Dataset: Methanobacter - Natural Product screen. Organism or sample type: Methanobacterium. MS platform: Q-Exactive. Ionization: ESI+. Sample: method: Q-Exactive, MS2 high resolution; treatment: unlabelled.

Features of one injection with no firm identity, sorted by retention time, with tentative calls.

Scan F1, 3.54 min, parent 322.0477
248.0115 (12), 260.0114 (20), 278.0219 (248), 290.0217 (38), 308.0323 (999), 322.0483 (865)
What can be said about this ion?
Unknown.

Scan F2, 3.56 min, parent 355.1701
165.0886 (198), 185.0549 (27), 187.0705 (16), 188.0546 (11), 195.0992 (173), 217.0813 (109, C8H13N2O5+), 249.1072 (82, C8H14N6NaO2+), 261.1071 (54), 263.1228 (90, C9H16N6NaO2+), 282.1173 (14), 293.1331 (999, C10H18N6NaO3+), 295.1487 (49, C10H20N6NaO3+), 325.1596 (168, C11H22N6NaO4+), 355.1707 (774, precursor)
What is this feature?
Ion formula probably C12H24N6NaO5+. (p = 0.67).
Chance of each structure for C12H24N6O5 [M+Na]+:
COCN(COC)c1nc(NCO)nc(N(COC)COC)n1: 0.20
COCNc1nc(N(CO)COC)nc(N(COC)COC)n1: 0.15
not listed: 0.65

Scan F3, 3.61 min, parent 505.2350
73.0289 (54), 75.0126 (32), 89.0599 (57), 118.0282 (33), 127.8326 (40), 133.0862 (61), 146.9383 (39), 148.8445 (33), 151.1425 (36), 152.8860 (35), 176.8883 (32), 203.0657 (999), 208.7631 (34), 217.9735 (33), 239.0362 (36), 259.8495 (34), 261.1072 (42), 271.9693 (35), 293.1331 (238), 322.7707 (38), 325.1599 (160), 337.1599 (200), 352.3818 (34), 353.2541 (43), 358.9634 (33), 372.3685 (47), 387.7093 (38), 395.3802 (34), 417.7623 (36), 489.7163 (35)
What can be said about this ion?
Small ions: 133.0862 C6H13O3+, 89.0599 C4H9O2+, 73.0289 C3H5O2+.

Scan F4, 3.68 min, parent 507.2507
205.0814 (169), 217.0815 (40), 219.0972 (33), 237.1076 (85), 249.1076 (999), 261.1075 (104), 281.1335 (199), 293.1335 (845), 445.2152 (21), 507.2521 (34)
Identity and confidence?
Tentative formulas, best first: C26H39N2O6S+ (100% of fragment height).

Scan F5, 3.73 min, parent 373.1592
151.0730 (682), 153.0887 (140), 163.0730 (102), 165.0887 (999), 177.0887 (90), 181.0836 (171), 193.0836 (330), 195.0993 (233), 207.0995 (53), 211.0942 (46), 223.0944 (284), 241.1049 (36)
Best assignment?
Tentative formulas, best first: C19H26NaO6+ (100% of fragment height).

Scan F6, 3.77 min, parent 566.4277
85.9929 (32), 96.0810 (165, C6H10N+), 102.8846 (30), 114.0916 (579, C6H12NO+), 156.1655 (30), 179.1761 (30), 193.8936 (31), 209.1653 (773, C12H21N2O+), 226.1920 (168, C12H24N3O+), 226.9587 (33), 227.1760 (57, C12H23N2O2+), 228.1599 (435, C12H22NO3+), 241.2427 (30), 273.8339 (33), 274.7631 (34), 278.0599 (31), 295.0957 (36), 299.1753 (33), 307.6649 (32), 322.2493 (686, C18H32N3O2+), 335.3042 (31), 339.2764 (150, C18H35N4O2+), 341.2441 (208, C18H33N2O4+), 368.9317 (38), 387.8762 (31), 414.9051 (33), 416.3381 (36), 434.9041 (33), 435.3341 (538), 452.3602 (48), 453.3446 (186), 468.8239 (31), 484.8005 (36), 535.7480 (33), 548.4182 (914, C30H54N5O4+), 566.4291 (999, precursor)
Best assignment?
[M+H]+ of C30H55N5O5; best candidate, uncertain: O=C1CCCCCNC(=O)CCCCCNC(=O)CCCCCNC(=O)CCCCCNC(=O)CCCCCN1. (p = 0.57).
Chance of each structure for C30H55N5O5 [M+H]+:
O=C1CCCCCNC(=O)CCCCCNC(=O)CCCCCNC(=O)CCCCCNC(=O)CCCCCN1: 0.57
not listed: 0.43

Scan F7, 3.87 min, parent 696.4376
68.0390 (23), 87.0443 (146, C4H7O2+), 89.0600 (999, C4H9O2+), 110.9770 (23), 129.8989 (25), 129.9094 (25), 131.0706 (45, C6H11O3+), 132.9819 (24), 133.0863 (476, C6H13O3+), 138.8422 (23), 150.1418 (24), 177.1126 (52, C8H17O4+), 190.2271 (23), 195.8705 (22), 196.0965 (23), 229.1375 (23), 233.9015 (23), 254.7745 (22), 284.8624 (26), 299.0230 (22), 349.8823 (23), 360.8643 (23), 376.8096 (23), 377.3333 (23), 423.4558 (27), 424.9823 (24), 447.3476 (45), 487.8249 (23), 493.4660 (25), 519.1052 (25), 625.2693 (24), 632.0286 (27), 641.6088 (25), 643.5433 (27), 663.6212 (30), 694.4172 (35)
What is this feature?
[M+NH4]+ of C30H62O16, probably HO-PEG15-OH, OCCOCCOCCOCCOCCOCCOCCOCCOCCOCCOCCOCCOCCOCCOCCO. Class: Organooxygen compounds. (p = 0.85).
Chance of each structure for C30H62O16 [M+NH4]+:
HO-PEG15-OH, OCCOCCOCCOCCOCCOCCOCCOCCOCCOCCOCCOCCOCCOCCOCCO: 0.85
not listed: 0.15

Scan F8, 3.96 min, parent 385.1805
158.0440 (16), 163.0730 (15), 185.0549 (26), 187.0706 (24), 188.0546 (24), 217.0813 (131, C8H13N2O5+), 231.0969 (12), 249.1073 (40), 261.1072 (223), 263.1228 (472), 279.1176 (28), 291.1176 (14), 293.1332 (999, C10H18N6NaO3+), 323.1440 (375), 337.1597 (133, C12H22N6NaO4+), 355.1707 (29), 385.1815 (11, precursor)
Identity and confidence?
[M+Na]+ of C13H26N6O6; best candidate, uncertain: COCN(CO)c1nc(N(CO)COC)nc(N(COC)COC)n1. Class: Organonitrogen compounds. (p = 0.53).
Chance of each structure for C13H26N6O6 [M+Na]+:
COCN(CO)c1nc(N(CO)COC)nc(N(COC)COC)n1: 0.53
COCN(COC)c1nc(N(CO)CO)nc(N(COC)COC)n1: 0.10
not listed: 0.37

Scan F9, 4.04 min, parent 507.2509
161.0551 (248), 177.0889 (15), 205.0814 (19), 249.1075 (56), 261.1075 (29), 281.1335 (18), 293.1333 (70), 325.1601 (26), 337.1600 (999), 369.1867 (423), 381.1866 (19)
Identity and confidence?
Tentative formulas, best first: C26H39N2O6S+ (96% of fragment height).

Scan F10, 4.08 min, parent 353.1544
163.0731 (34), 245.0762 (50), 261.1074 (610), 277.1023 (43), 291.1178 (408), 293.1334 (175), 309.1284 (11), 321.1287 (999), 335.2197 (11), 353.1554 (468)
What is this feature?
Precursor loses CH4O to 321.1287, C2H4O2 to 293.1334.

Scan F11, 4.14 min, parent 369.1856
91.9279 (13), 130.0654 (43, C9H8N+), 148.1138 (10), 157.0764 (18), 162.9451 (11), 163.0731 (16), 165.0887 (46), 170.8214 (10), 176.2193 (11), 177.0888 (50), 177.0946 (10), 183.0921 (56), 185.0549 (60), 187.0706 (51), 211.0871 (24), 214.0648 (13), 217.0813 (161, C8H13N2O5+), 238.0614 (13), 240.0773 (87), 249.1073 (62, C8H14N6NaO2+), 261.1072 (47), 263.1229 (367, C9H16N6NaO2+), 275.1229 (16), 277.1385 (76), 283.7701 (14), 293.1332 (523, C10H18N6NaO3+), 294.7613 (11), 307.1488 (999, C11H20N6NaO3+), 314.9858 (11), 318.3529 (10), 324.1137 (19), 339.1760 (56, C12H24N6NaO4+), 341.1407 (16), 350.2262 (11), 363.9093 (10), 369.1863 (79, precursor)
What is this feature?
Ion formula probably C13H26N6NaO5+. (p = 0.58).
Chance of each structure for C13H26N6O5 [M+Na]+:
COCNc1nc(N(COC)COC)nc(N(COC)COC)n1: 0.31
not listed: 0.69

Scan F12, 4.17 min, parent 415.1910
77.9706 (29), 85.9885 (30), 102.0797 (30), 119.0672 (30), 129.9428 (32), 133.1258 (34), 133.9420 (31), 135.9187 (29), 155.0655 (29), 163.0729 (33), 165.0885 (45), 175.1768 (30), 193.8961 (29), 195.0989 (44), 217.0811 (128), 222.9905 (33), 249.1073 (113), 261.1070 (161), 263.1227 (571), 277.0105 (37), 291.1174 (651), 293.1330 (999), 314.9773 (31), 323.1441 (60), 346.0427 (32), 353.1548 (275), 367.1705 (926, C13H24N6NaO5+), 385.1807 (150, C13H26N6NaO6+), 392.1321 (35), 411.3050 (36), 415.1911 (202, precursor)
Which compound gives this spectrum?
Ion formula probably C14H28N6NaO7+. (p = 0.58).
Chance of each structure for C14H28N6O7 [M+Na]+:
COCOCN(CO)c1nc(N(CO)COC)nc(N(COC)COC)n1: 0.12
COCN(CO)c1nc(N(COC)COC)nc(N(COC)COCO)n1 (in silico): 0.09
not listed: 0.79

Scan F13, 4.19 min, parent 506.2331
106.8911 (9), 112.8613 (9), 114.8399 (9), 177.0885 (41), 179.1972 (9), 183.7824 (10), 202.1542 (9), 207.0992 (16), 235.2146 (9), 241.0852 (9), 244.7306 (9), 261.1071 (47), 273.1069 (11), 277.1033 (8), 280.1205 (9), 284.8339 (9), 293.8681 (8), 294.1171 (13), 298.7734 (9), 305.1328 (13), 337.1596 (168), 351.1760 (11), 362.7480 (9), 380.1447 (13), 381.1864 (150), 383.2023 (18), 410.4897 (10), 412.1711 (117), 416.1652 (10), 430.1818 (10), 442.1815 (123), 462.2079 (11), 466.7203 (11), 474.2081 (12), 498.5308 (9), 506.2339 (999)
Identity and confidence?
Tentative formulas, best first: C21H36N3O11+ (91% of fragment height).

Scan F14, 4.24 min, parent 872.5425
60.9395 (50), 79.0470 (49), 87.0442 (219, C4H7O2+), 89.0599 (999, C4H9O2+), 104.0790 (51), 114.9449 (63), 123.0267 (49), 133.0861 (548, C6H13O3+), 147.8875 (57), 212.8734 (49), 233.2372 (52), 233.8964 (46), 237.9595 (46), 239.7249 (46), 242.0945 (51, C18H12N+), 367.1828 (62), 370.0372 (52), 387.8252 (51), 420.8875 (73), 515.0736 (52), 538.8016 (56), 541.6628 (59), 644.4932 (65), 672.2462 (62), 697.8790 (58), 796.2781 (59), 800.9011 (60), 809.1105 (61), 821.0218 (66)
What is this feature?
Ion C38H82NO20+, likely [M+NH4]+ of C38H78O20; structure open. Class: Organooxygen compounds. (p = 0.75).
Chance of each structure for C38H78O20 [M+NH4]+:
OCCOCCOCCOCCOCCOCCOCCOCCOCCOCCOCCOCCOCCOCCOCCOCCOCCOCCOCCO: 0.48
not listed: 0.52

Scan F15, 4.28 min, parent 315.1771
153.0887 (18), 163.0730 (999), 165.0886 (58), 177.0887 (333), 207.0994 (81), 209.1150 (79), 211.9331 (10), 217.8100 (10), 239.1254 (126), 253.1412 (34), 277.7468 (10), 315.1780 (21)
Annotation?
Unassigned.
